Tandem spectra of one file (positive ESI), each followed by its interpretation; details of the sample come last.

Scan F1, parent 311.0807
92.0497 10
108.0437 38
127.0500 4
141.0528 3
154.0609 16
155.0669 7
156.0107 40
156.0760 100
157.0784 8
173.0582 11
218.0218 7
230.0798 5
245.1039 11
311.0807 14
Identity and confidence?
[M+H]+ of C12H14N4O4S, probably Sulfadimethoxine, COc1cc(NS(=O)(=O)c2ccc(N)cc2)nc(OC)n1. Confidence 0.79. Observed at 3.9 min.
Peaks: m/z 92.0497 C6H6N+ from *c1ccc(N)cc1 | m/z 108.0437 C6H6NO+ | m/z 154.0609 C6H8N3O2+ from *Nc1cc(OC)nc(OC)n1 | m/z 156.0107 C6H6NO2S+ from *S(=O)(=O)c1ccc(N)cc1 | m/z 156.0760 C6H10N3O2+ from *Nc1cc(OC)nc(OC)n1 | m/z 218.0218 C6H8N3O4S+ from *S(=O)(=O)Nc1cc(OC)nc(OC)n1 | m/z 311.0807 precursor
Chance of each structure for C12H14N4O4S [M+H]+: Sulfadimethoxine, COc1cc(NS(=O)(=O)c2ccc(N)cc2)nc(OC)n1 (0.79) | sulphamoprine, COc1cc(OC)nc(NS(=O)(=O)c2ccc(N)cc2)n1 (0.09) | Sulfadoxine, COc1ncnc(NS(=O)(=O)c2ccc(N)cc2)c1OC (0.05) | other (0.07)

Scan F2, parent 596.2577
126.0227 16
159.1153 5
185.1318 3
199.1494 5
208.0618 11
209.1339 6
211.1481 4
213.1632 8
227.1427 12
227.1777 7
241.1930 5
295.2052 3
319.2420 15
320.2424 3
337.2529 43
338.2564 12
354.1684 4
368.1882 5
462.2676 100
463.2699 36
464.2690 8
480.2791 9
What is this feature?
Tentatively 3-Sulfocholyltaurine, CC(CCC(=O)NCCS(=O)(=O)O)C1CCC2C3C(O)CC4CC(OS(=O)(=O)O)CCC4(C)C3CC(O)C12C or a related isomer (C26H45NO10S2, [M+H]+). Confidence 0.52. Observed at 3.9 min.
Peaks: m/z 211.1481 C16H19+ | m/z 213.1632 C16H21+ | m/z 227.1427 C16H19O+ | m/z 227.1777 C17H23+ | m/z 319.2420 C24H31+ | m/z 337.2529 C24H33O+ | m/z 368.1882 C19H30NO4S+
Chance of each structure for C26H45NO10S2 [M+H]+: 3-Sulfocholyltaurine, CC(CCC(=O)NCCS(=O)(=O)O)C1CCC2C3C(O)CC4CC(OS(=O)(=O)O)CCC4(C)C3CC(O)C12C (0.40) | CC(CCC(=O)NCCS(=O)(=O)O)C1CCC2C3C(OS(=O)(=O)O)CC4CC(O)CCC4(C)C3CC(O)C12C (0.13) | CC(CCC(=O)NCCS(=O)(=O)O)C1CCC2C3C(OS(=O)(=O)O)C(O)C4CC(O)CCC4(C)C3CCC12C (0.06) | other (0.41)

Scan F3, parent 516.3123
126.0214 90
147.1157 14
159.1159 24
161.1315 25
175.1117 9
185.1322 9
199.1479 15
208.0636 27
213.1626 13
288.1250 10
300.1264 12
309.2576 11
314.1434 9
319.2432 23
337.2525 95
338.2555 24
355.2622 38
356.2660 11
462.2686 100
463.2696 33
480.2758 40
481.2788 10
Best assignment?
Low-mass fragments fit 161.1315 C12H17+, 159.1159 C12H15+, 147.1157 C11H15+. Observed at 4.0 min.

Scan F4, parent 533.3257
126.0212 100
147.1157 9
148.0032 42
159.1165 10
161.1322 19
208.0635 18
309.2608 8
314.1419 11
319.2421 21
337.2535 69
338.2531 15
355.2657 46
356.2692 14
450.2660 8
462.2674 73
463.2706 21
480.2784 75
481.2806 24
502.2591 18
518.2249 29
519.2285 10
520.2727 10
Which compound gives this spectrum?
[M+NH4]+ of C26H45NO7S; best candidate, uncertain: taurohyocholic acid, CC(CCC(=O)NCCS(=O)(=O)O)C1CCC2C3C(O)C(O)C4CC(O)CCC4(C)C3CCC12C. Confidence 0.66. Observed at 4.1 min.
Peaks: m/z 126.0212 C2H8NO3S+ | m/z 147.1157 C11H15+ | m/z 159.1165 C12H15+ | m/z 161.1322 C12H17+ | m/z 208.0635 C7H14NO4S+ | m/z 309.2608 C20H37S+ | m/z 314.1419 C15H24NO4S+ | m/z 319.2421 C24H31+ | m/z 337.2535 C21H37OS+ | m/z 338.2531 C16H36NO6+ | m/z 355.2657 C21H39O2S+ | m/z 450.2660 C25H40NO4S+ (loss of CH9NO3) | m/z 462.2674 C26H40NO4S+ (loss of H9NO3) | m/z 480.2784 C26H42NO5S+ (loss of 2 H2O + NH3)
Chance of each structure for C26H45NO7S [M+NH4]+: taurohyocholic acid, CC(CCC(=O)NCCS(=O)(=O)O)C1CCC2C3C(O)C(O)C4CC(O)CCC4(C)C3CCC12C (0.66) | CC(CCC(=O)NCCS(=O)(=O)O)C1CCC2C3(O)CCC4CC(O)CCC4(C)C3CC(O)C12C (0.05) | other (0.29)

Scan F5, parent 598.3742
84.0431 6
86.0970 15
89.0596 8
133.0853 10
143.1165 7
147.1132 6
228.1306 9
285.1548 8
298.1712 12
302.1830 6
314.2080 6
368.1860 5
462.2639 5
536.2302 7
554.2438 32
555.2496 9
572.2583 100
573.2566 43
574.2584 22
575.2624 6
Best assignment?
Low-mass fragments fit 89.0596 C4H9O2+, 86.0970 C5H12N+. Observed at 4.1 min.

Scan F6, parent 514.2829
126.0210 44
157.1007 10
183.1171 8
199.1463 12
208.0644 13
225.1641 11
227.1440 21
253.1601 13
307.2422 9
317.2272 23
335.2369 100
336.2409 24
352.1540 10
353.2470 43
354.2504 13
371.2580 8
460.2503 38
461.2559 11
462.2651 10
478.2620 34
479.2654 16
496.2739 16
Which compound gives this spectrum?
[M+H]+ of C26H43NO7S, probably 7-oxo-taurodeoxycholate, CC(CCC(=O)NCCS(=O)(=O)O)C1CCC2C3C(=O)CC4CC(O)CCC4(C)C3CC(O)C12C. Confidence 0.70. Observed at 4.1 min.
Peaks: m/z 126.0210 C2H8NO3S+ | m/z 157.1007 C12H13+ | m/z 183.1171 C14H15+ | m/z 225.1641 C17H21+ | m/z 253.1601 C15H25OS+ | m/z 307.2422 C23H31+ | m/z 317.2272 C21H33S+ | m/z 335.2369 C24H31O+ | m/z 353.2470 C24H33O2+ | m/z 371.2580 C24H35O3+ | m/z 460.2503 C26H38NO4S+ (loss of 3 H2O) | m/z 478.2620 C26H40NO5S+ (loss of 2 H2O)
Chance of each structure for C26H43NO7S [M+H]+: 7-oxo-taurodeoxycholate, CC(CCC(=O)NCCS(=O)(=O)O)C1CCC2C3C(=O)CC4CC(O)CCC4(C)C3CC(O)C12C (0.70) | other (0.30)

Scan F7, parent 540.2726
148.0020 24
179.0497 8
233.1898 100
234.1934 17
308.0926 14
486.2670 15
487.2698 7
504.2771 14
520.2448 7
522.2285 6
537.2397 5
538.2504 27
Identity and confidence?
Ion formula probably C26H42N3O7S+. Confidence 0.70. Observed at 4.8 min.
Peaks: m/z 233.1898 C16H25O+ | m/z 308.0926 C15H18NO4S+

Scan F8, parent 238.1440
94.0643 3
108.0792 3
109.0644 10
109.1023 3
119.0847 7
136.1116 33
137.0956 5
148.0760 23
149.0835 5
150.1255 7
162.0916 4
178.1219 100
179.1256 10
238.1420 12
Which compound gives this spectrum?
Likely formula C13H19NO3 ([M+H]+, ion C13H20NO3+). Confidence 0.89. Observed at 5.0 min.
Peaks: m/z 109.0644 C7H9O+ | m/z 119.0847 C9H11+ | m/z 136.1116 C9H14N+ | m/z 137.0956 C9H13O+ | m/z 148.0760 C9H10NO+ (loss of C4H10O2) | m/z 178.1219 C11H16NO+ (loss of C2H4O2) | m/z 238.1420 precursor

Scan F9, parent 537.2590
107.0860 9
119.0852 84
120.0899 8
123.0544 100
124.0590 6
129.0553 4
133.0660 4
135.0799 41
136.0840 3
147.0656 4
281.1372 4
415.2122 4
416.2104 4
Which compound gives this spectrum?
Low-mass fragments fit 119.0852 C9H11+, 107.0860 C8H11+. Observed at 5.8 min.

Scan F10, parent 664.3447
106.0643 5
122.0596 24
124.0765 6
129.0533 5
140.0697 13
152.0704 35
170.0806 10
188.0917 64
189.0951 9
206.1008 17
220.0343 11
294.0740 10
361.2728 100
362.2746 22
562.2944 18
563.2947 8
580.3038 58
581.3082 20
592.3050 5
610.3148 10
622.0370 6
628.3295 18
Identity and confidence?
Likely formula C31H54NO12P ([M+H]+, ion C31H55NO12P+). Confidence 0.81. Observed at 6.1 min.
Peaks: m/z 106.0643 C7H8N+ | m/z 122.0596 C7H8NO+ | m/z 129.0533 C6H9O3+ | m/z 140.0697 C7H10NO2+ | m/z 152.0704 C8H10NO2+ | m/z 170.0806 C8H12NO3+ | m/z 188.0917 C8H14NO4+ | m/z 206.1008 C8H16NO5+ | m/z 361.2728 C23H37O3+ | m/z 562.2944 C23H49NO12P+ | m/z 563.2947 C27H48O10P+ | m/z 580.3038 C30H47NO8P+ (loss of CH8O4) | m/z 610.3148 C31H49NO9P+ (loss of 3 H2O)
Chance of each structure for C31H54NO12P [M+H]+: CCCCCC=CCC=CCC=CCC=CCCCC(=O)OC(CO)COP(=O)(O)OCCNCC1(O)OCC(O)C(O)C1O (in silico) (0.13) | CCCCCC=CCC=CCC=CCC=CCCCC(=O)OCC(O)COP(=O)(O)OCCNCC1(O)OCC(O)C(O)C1O (in silico) (0.06) | other (0.81)

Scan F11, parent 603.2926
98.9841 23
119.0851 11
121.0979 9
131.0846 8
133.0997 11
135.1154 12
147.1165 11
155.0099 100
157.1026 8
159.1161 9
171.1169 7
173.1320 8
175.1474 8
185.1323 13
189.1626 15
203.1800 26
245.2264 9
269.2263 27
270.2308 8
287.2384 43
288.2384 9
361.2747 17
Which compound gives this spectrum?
Ion formula probably C29H48O11P+. Confidence 0.69. Observed at 6.2 min.
Peaks: m/z 98.9841 H4O4P+ | m/z 119.0851 C9H11+ | m/z 131.0846 C10H11+ | m/z 147.1165 C11H15+ | m/z 155.0099 C3H8O5P+ | m/z 159.1161 C12H15+ | m/z 171.1169 C13H15+ | m/z 173.1320 C13H17+ | m/z 175.1474 C13H19+ | m/z 185.1323 C14H17+ | m/z 189.1626 C14H21+ | m/z 245.2264 C18H29+ | m/z 269.2263 C20H29+

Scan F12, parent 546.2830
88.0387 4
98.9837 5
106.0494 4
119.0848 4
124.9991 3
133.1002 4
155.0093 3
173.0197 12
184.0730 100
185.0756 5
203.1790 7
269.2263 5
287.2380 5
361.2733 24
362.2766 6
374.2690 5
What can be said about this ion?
A weak lead: LPS 20:4, C26H44NO9P, [M+H]+. Confidence 0.58. Observed at 6.2 min.
Peaks: m/z 88.0387 C3H6NO2+ | m/z 98.9837 H4O4P+ | m/z 119.0848 C9H11+ | m/z 173.0197 C3H10O6P+ | m/z 184.0730 C5H15NO4P+ | m/z 203.1790 C15H23+ | m/z 269.2263 C20H29+ | m/z 361.2733 C23H37O3+ | m/z 374.2690 C23H36NO3+

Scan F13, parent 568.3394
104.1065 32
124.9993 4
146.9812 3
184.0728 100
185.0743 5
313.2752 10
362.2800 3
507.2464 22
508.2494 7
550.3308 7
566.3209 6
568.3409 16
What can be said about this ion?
Probably LPC 22:6, C30H50NO7P, as [M+H]+. Confidence 0.81. Observed at 6.3 min.
Peaks: m/z 104.1065 C5H14NO+ | m/z 124.9993 C2H6O4P+ | m/z 184.0728 C5H15NO4P+ | m/z 313.2752 C22H35N+• | m/z 568.3409 precursor

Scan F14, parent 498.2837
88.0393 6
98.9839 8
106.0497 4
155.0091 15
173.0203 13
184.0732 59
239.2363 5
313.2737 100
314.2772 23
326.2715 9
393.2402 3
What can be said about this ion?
Probably LPS 16:0, C22H44NO9P, as [M+H]+. Confidence 0.73. Observed at 6.4 min.
Peaks: m/z 88.0393 C3H6NO2+ | m/z 98.9839 H4O4P+ | m/z 155.0091 C3H8O5P+ | m/z 173.0203 C3H10O6P+ | m/z 184.0732 C5H15NO4P+ | m/z 239.2363 C16H31O+ | m/z 313.2737 C19H37O3+

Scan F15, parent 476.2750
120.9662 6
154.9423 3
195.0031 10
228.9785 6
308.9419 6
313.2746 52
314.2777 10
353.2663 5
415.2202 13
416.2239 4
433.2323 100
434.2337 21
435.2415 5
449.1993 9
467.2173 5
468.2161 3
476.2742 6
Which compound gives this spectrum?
Probably PE O-16:0, C21H44NO7P, as [M+Na]+. Another ion of the same compound would help confirm this. Confidence 0.73. Observed at 6.5 min.
Peaks: m/z 195.0031 C3H9NaO6P+ | m/z 353.2663 C19H38NaO4+ | m/z 415.2202 C19H37NaO6P+ (loss of C2H7NO) | m/z 433.2323 C19H39NaO7P+ (loss of C2H5N) | m/z 476.2742 precursor

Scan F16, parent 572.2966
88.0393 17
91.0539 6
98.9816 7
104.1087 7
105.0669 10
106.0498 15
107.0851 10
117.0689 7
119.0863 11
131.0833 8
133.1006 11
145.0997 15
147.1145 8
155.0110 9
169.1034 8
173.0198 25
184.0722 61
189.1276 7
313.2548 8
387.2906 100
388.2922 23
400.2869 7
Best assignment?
The ion is C28H47NO9P+. Likely class: Glycerophospholipids. A better scan would help confirm this. Confidence 0.96. Observed at 6.5 min.
Peaks: m/z 88.0393 C3H6NO2+ | m/z 91.0539 C7H7+ | m/z 106.0498 C3H8NO3+ | m/z 107.0851 C8H11+ | m/z 117.0689 C9H9+ | m/z 133.1006 C10H13+ | m/z 145.0997 C11H13+ | m/z 173.0198 C3H10O6P+ | m/z 184.0722 C5H15NO4P+ | m/z 189.1276 C13H17O+

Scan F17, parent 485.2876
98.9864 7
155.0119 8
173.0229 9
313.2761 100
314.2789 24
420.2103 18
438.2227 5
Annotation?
The ion is C22H46O9P+. A better scan would help confirm this. Observed at 6.7 min.

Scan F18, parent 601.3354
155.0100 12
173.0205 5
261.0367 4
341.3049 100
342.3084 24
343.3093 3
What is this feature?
Probably LPI 18:0, C27H53O12P, as [M+H]+. Confidence 0.78. Observed at 7.0 min.
Peaks: m/z 155.0100 C3H8O5P+ | m/z 173.0205 C3H10O6P+ | m/z 261.0367 C6H14O9P+ | m/z 341.3049 C21H41O3+

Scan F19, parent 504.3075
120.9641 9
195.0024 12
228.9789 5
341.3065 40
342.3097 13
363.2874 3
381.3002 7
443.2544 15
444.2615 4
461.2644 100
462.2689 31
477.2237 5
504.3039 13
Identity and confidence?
A weak lead: LPE 18:0, C23H48NO7P, [M+Na]+. A better scan would help confirm this. Confidence 0.56. Observed at 7.1 min.
Peaks: m/z 195.0024 C3H9NaO6P+ | m/z 461.2644 C21H43NaO7P+ (loss of C2H5N) | m/z 504.3039 precursor

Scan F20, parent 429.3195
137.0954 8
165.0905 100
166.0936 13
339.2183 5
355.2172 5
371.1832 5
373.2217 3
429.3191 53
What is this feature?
Ion formula probably C24H45O6+. A better scan would help confirm this. Confidence 0.69. Observed at 7.4 min.
Peaks: m/z 137.0954 C9H13O+ | m/z 165.0905 C10H13O2+ | m/z 429.3191 precursor

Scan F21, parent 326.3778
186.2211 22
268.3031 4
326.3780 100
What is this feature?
Tentatively Didecyl-dimethylammonium, CCCCCCCCCC[N+](C)(C)CCCCCCCCCC or a related isomer (C22H48N, [M]+). A better scan would help confirm this. Confidence 0.60. Observed at 7.6 min.
Peaks: m/z 186.2211 C12H28N+ | m/z 326.3780 precursor
Chance of each structure for C22H48N [M]+: Didecyl-dimethylammonium, CCCCCCCCCC[N+](C)(C)CCCCCCCCCC (0.60) | other (0.40)

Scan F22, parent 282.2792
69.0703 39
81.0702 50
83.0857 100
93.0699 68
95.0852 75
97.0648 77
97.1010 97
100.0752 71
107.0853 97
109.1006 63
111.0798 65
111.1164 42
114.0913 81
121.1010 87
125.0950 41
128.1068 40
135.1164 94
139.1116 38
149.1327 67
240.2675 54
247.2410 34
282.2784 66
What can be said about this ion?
A weak lead: FA 18:1 amide, C18H35NO, [M+H]+. Confidence 0.51. Observed at 8.1 min.
Peaks: m/z 69.0703 C5H9+ | m/z 81.0702 C6H9+ | m/z 83.0857 C6H11+ | m/z 93.0699 C7H9+ | m/z 95.0852 C7H11+ | m/z 97.0648 C6H9O+ | m/z 97.1010 C7H13+ | m/z 100.0752 C5H10NO+ | m/z 107.0853 C8H11+ | m/z 109.1006 C8H13+ | m/z 111.0798 C7H11O+ | m/z 111.1164 C8H15+ | m/z 114.0913 C6H12NO+ | m/z 121.1010 C9H13+ | m/z 125.0950 C8H13O+ | m/z 128.1068 C7H14NO+ | m/z 135.1164 C10H15+ | m/z 139.1116 C9H15O+ | m/z 149.1327 C11H17+ | m/z 240.2675 C16H34N+ (loss of C2H2O) | m/z 247.2410 C18H31+ (loss of H2O + NH3) | m/z 282.2784 precursor

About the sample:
Organism: Mus musculus
MS platform: impact
Method: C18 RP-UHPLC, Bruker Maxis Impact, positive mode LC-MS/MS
